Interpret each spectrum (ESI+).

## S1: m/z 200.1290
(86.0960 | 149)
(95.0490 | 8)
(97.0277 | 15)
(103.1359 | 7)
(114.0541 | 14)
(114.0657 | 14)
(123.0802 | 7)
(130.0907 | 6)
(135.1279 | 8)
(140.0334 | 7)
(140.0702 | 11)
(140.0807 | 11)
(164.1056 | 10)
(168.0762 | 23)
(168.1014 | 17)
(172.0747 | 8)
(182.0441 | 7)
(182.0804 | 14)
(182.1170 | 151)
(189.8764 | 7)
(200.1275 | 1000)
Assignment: Fragments with one fitting formula: 168.1014 C9H14NO2+, 140.0702 C7H10NO2+, 97.0277 C5H5O2+, 95.0490 C6H7O+, 86.0960 C5H12N+. No confident formula. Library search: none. Observed at 54 s.

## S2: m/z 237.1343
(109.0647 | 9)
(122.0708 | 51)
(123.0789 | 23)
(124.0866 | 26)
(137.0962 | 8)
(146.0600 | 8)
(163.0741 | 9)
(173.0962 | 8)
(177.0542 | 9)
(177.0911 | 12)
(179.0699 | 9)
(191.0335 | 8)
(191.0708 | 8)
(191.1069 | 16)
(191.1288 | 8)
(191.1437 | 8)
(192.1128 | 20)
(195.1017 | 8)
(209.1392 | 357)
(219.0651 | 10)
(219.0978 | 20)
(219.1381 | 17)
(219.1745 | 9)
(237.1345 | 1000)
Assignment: Best ion formula, uncertain: C11H17N4O2+. Estimated probability 0.51. Observed at 55 s.
Peak formulas, by exact mass: 237.1345: precursor | 209.1392: C10H17N4O+ (CO lost) | 192.1128: C10H14N3O+ (CH3NO lost) | 124.0866: C6H10N3+ | 122.0708: C6H8N3+

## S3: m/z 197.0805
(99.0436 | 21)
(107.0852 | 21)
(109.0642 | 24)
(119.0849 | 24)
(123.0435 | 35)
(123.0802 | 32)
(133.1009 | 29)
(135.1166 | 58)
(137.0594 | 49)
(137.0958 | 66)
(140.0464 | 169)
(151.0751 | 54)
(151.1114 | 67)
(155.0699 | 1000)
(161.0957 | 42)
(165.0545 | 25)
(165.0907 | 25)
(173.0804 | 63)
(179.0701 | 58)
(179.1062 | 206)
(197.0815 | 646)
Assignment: Tentatively 3',5'-Dimethoxy-4'-hydroxyacetophenone, COc1cc(C(C)=O)cc(OC)c1O (C10H12O4, [M+H]+). Class: Organooxygen compounds. Estimated probability 0.51. Observed at 246 s.
Structure candidates for C10H12O4 [M+H]+, most likely first: 3',5'-Dimethoxy-4'-hydroxyacetophenone, COc1cc(C(C)=O)cc(OC)c1O: 51% | 1-(3-hydroxy-4,5-dimethoxyphenyl)ethanone, COc1cc(C(C)=O)cc(O)c1OC: 3% | not listed: 46%
Peak formulas, by exact mass: 197.0815: precursor | 179.0701: C10H11O3+ (H2O lost) | 155.0699: C8H11O3+ (C2H2O lost) | 151.0751: C9H11O2+ (CH2O2 lost) | 140.0464: C7H8O3+• | 137.0594: C8H9O2+ (C2H4O2 lost)

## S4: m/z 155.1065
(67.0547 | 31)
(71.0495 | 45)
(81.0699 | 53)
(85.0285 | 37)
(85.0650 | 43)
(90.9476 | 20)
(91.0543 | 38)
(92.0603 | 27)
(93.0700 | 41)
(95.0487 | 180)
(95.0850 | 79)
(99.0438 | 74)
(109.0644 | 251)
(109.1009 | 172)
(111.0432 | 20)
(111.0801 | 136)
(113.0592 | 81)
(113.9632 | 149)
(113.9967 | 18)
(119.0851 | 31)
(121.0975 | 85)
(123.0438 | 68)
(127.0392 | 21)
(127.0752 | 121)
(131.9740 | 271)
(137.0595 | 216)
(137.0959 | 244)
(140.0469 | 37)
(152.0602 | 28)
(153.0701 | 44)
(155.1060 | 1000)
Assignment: Composition C9H15O2+; not identified further. Estimated probability 0.99. Observed at 309 s.
Peak formulas, by exact mass: 155.1060: precursor | 137.0959: C9H13O+ (H2O lost) | 127.0752: C7H11O2+ (C2H4 lost) | 119.0851: C9H11+ (2 H2O lost) | 113.0592: C6H9O2+ (C3H6 lost) | 111.0801: C7H11O+ (C2H4O lost) | 111.0432: C6H7O2+ (C3H8 lost) | 109.1009: C8H13+ (CH2O2 lost) | 109.0644: C7H9O+ (C2H6O lost) | 99.0438: C5H7O2+ (C4H8 lost) | 95.0850: C7H11+ (C2H4O2 lost) | 95.0487: C6H7O+ (C3H8O lost) | 93.0700: C7H9+ (C2H6O2 lost) | 91.0543: C7H7+ (C2H8O2 lost) | 85.0650: C5H9O+ (C4H6O lost) | 85.0285: C4H5O2+ (C5H10 lost) | 81.0699: C6H9+ (C3H6O2 lost) | 71.0495: C4H7O+ (C5H8O lost) | 67.0547: C5H7+ (C4H8O2 lost)

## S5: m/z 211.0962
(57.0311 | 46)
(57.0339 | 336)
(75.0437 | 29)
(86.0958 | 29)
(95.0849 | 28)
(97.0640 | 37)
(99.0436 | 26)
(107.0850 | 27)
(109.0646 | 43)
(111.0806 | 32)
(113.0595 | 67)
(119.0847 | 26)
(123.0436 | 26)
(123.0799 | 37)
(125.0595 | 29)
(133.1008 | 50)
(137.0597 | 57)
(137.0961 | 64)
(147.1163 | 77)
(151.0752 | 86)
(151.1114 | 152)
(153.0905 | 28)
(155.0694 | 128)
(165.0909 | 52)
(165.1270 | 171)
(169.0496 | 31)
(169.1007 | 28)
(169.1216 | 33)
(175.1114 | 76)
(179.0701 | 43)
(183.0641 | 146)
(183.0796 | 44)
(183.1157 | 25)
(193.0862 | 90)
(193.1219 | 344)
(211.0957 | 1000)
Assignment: Best ion formula, uncertain: C11H15O4+. Estimated probability 0.88. Observed at 315 s.
Peak formulas, by exact mass: 211.0957: precursor | 193.0862: C11H13O3+ (H2O lost) | 183.0641: C9H11O4+ (C2H4 lost) | 179.0701: C10H11O3+ (CH4O lost) | 169.0496: C8H9O4+ (C3H6 lost) | 165.0909: C10H13O2+ (CH2O2 lost) | 155.0694: C8H11O3+ (C3H4O lost) | 153.0905: C9H13O2+ (C2H2O2 lost) | 151.0752: C9H11O2+ (C2H4O2 lost) | 137.0961: C9H13O+ (C2H2O3 lost) | 137.0597: C8H9O2+ (C3H6O2 lost) | 133.1008: C10H13+ (CH2O4 lost) | 125.0595: C7H9O2+ (C4H6O2 lost) | 123.0799: C8H11O+ (C3H4O3 lost) | 123.0436: C7H7O2+ (C4H8O2 lost) | 119.0847: C9H11+ (C2H4O4 lost) | 113.0595: C6H9O2+ (C5H6O2 lost) | 111.0806: C7H11O+ | 109.0646: C7H9O+ | 107.0850: C8H11+ | 99.0436: C5H7O2+ | 97.0640: C6H9O+ | 95.0849: C7H11+ | 75.0437: C3H7O2+ | 57.0339: C3H5O+

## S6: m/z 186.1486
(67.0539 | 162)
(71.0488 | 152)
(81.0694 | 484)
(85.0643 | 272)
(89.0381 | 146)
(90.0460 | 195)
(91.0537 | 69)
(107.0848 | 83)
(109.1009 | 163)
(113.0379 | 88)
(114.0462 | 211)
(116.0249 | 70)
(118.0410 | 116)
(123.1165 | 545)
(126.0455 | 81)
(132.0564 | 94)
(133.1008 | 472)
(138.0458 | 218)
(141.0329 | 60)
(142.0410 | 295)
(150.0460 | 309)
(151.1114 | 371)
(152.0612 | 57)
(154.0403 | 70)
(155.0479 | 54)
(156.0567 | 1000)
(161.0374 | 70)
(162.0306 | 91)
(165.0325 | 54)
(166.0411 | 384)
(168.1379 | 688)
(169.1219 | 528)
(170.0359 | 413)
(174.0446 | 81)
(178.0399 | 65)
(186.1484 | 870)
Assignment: Composition C10H20NO2+; not identified further. Estimated probability 1.00. Observed at 358 s.
Structure candidates for C10H16O2 [M+NH4]+, most likely first: UNII-X12NB2ST6R, CCC=CCCC1CCC(=O)O1: 30% | jasmolactone, CC=CCCC1CCCC(=O)O1: 13% | Jasmine lactone, CCC=CCC1CCCC(=O)O1: 7% | not listed: 50%
Peak formulas, by exact mass: 186.1484: precursor | 169.1219: C10H17O2+ (NH3 lost) | 168.1379: C10H18NO+ (H2O lost) | 151.1114: C10H15O+ (H2O + NH3 lost) | 133.1008: C10H13+ (2 H2O + NH3 lost) | 123.1165: C9H15+ (CH5NO2 lost) | 109.1009: C8H13+ (C2H7NO2 lost) | 107.0848: C8H11+ (C2H9NO2 lost) | 91.0537: C7H7+ (C3H13NO2 lost) | 90.0460: C7H6+• | 89.0381: C7H5+ (C3H15NO2 lost) | 85.0643: C5H9O+ | 81.0694: C6H9+ | 71.0488: C4H7O+ | 67.0539: C5H7+

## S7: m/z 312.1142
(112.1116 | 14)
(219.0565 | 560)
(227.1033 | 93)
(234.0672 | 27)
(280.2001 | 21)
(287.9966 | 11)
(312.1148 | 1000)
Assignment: Ranked ion formulas (unconfirmed): C18H19NO2P+, score 0.80; C19H19ClNO+, score 0.14. The first would be C18H18NO2P as [M+H]+. Assuming C18H19NO2P+: main product ions: 234.0672 C12H13NO2P+, 219.0565 C12H12O2P+. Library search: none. Observed at 360 s.

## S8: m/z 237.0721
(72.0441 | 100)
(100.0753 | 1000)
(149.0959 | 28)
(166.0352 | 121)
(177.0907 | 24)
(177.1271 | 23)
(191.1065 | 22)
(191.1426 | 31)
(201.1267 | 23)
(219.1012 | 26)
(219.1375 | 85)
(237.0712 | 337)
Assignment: Fragments with one fitting formula: 72.0441 C3H6NO+. Ranked ion formulas (unconfirmed): C8H17N2O2S2+, score 0.25. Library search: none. Observed at 361 s.

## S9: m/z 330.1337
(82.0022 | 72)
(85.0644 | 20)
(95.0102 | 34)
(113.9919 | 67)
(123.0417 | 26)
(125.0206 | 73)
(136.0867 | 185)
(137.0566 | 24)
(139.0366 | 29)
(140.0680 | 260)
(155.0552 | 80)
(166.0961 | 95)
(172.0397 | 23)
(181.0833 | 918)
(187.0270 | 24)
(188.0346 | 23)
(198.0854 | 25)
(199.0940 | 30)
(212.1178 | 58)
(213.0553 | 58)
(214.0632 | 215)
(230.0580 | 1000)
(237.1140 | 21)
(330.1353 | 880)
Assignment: Fragments with one fitting formula: 136.0867 C7H10N3+. Ranked ion formulas (unconfirmed): C13H25NNaO5S+, score 0.14. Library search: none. Observed at 367 s.

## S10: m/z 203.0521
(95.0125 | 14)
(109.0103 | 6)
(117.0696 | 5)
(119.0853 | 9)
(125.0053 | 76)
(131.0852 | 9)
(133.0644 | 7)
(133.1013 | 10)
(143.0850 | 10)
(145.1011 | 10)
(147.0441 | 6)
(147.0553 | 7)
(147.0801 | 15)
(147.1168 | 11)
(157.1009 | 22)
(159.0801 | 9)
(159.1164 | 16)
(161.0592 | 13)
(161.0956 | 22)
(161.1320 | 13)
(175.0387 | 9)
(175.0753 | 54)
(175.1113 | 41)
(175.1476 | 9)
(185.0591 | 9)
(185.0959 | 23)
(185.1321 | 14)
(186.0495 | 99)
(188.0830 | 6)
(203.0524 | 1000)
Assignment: Tentatively Diphenylsulfoxide, [O-][S+](c1ccccc1)c1ccccc1 (C12H10OS, [M+H]+). Observed at 374 s.

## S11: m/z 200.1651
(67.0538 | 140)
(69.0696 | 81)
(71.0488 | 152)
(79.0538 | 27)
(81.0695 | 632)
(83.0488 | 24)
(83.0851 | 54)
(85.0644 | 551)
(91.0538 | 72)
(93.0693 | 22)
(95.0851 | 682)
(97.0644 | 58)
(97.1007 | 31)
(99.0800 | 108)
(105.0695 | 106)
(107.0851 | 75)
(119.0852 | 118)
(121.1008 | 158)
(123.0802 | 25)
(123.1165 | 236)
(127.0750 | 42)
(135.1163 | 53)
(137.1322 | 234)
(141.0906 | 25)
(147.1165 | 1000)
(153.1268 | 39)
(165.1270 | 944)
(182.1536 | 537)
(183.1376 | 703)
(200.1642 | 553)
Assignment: Mass differences fit NH3 to 183.1376, H2O to 182.1536, H2O + NH3 to 165.1270. Fragments with one fitting formula: 137.1322 C10H17+, 123.1165 C9H15+, 99.0800 C6H11O+, 97.0644 C6H9O+, 95.0851 C7H11+, 85.0644 C5H9O+, 83.0851 C6H11+, 81.0695 C6H9+, 71.0488 C4H7O+, 69.0696 C5H9+, 67.0538 C5H7+. No confident formula. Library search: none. Observed at 405 s.

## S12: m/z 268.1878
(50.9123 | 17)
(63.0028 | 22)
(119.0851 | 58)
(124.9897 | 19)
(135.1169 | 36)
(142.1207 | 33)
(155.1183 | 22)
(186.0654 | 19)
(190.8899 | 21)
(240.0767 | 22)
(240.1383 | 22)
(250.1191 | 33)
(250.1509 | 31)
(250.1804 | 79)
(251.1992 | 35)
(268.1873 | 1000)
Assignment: No confident formula. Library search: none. Observed at 407 s.

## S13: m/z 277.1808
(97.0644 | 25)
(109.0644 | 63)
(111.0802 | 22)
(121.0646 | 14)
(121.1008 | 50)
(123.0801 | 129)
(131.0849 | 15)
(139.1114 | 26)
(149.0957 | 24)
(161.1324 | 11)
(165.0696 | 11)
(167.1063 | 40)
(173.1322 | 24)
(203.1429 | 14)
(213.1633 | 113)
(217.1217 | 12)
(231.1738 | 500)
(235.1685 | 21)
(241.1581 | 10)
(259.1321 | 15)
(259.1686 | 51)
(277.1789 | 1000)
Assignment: Fragments with one fitting formula: 167.1063 C10H15O2+, 139.1114 C9H15O+, 123.0801 C8H11O+, 121.1008 C9H13+, 109.0644 C7H9O+. No confident formula. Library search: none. Observed at 416 s.

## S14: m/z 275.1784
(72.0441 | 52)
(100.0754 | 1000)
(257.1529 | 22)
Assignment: Ranked ion formulas (unconfirmed): C13H27N2O2S+, score 0.68. The first would be C13H26N2O2S as [M+H]+. Assuming C13H27N2O2S+: fragment formulas: 100.0754 C5H10NO+, 72.0441 C3H6NO+. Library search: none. Observed at 427 s.

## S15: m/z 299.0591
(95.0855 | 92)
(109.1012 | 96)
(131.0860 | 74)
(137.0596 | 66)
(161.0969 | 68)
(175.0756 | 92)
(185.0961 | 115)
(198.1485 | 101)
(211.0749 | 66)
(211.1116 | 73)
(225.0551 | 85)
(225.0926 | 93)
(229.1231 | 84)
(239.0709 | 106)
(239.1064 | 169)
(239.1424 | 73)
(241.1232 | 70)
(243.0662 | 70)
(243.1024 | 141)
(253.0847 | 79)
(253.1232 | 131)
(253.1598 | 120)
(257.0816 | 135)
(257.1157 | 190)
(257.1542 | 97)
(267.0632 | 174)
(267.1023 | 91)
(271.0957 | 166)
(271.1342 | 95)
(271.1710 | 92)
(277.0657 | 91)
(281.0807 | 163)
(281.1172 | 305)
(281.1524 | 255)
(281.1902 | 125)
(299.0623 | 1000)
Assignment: Fragments with one fitting formula: 137.0596 C8H9O2+, 109.1012 C8H13+, 95.0855 C7H11+. No confident formula. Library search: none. Observed at 431 s.

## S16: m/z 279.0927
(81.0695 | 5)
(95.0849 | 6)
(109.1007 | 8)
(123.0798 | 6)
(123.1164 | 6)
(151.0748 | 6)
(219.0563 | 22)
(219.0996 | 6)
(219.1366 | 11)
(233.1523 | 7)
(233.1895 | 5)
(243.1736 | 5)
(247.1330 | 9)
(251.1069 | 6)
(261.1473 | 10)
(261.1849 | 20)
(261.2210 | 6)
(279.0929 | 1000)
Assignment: Best ion formula, uncertain: C18H16OP+. This spectrum alone may not be enough to confirm it. Observed at 472 s.

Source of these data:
Source given for the study: environmental samples
Acquired on: LTQ Orbitrap Elite
Material: sea spray aerosol on filter
Title: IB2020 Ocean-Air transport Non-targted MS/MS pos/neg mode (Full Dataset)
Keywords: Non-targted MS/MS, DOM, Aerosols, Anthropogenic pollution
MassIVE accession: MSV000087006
